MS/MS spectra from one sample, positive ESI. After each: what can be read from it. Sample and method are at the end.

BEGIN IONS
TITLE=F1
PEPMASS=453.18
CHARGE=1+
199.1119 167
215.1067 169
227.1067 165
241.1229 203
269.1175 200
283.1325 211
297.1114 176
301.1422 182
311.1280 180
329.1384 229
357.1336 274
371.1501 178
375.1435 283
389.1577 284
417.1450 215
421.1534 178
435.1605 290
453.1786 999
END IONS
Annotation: Probably not a sample metabolite as such: calcium adduct ion, CaC18H36NO7Cl+. Estimated probability 0.61. Retention 346 s.

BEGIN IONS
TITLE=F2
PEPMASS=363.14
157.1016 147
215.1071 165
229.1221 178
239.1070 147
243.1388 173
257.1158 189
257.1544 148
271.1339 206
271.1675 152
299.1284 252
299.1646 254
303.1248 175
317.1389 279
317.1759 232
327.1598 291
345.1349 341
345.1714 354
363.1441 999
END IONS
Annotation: No confident formula. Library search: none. Retention 346 s.

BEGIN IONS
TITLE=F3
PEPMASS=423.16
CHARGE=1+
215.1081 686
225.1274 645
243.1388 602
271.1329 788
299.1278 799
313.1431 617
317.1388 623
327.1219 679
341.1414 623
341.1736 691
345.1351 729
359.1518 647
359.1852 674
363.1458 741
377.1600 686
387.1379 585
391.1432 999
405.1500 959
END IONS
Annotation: Probably not a sample metabolite as such: calcium adduct ion, CaC16H33NO7S+. Estimated probability 0.58. Retention 348 s.

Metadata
Source given for the study: environmental samples
Instrument: Q Exactive
Preparation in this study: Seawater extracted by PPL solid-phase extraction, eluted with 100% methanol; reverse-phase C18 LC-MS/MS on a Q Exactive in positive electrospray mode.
Material: seawater dissolved organic matter
Method: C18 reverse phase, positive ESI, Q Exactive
Latitude and longitude as deposited: 34.85 N, 121.56 W
Extract: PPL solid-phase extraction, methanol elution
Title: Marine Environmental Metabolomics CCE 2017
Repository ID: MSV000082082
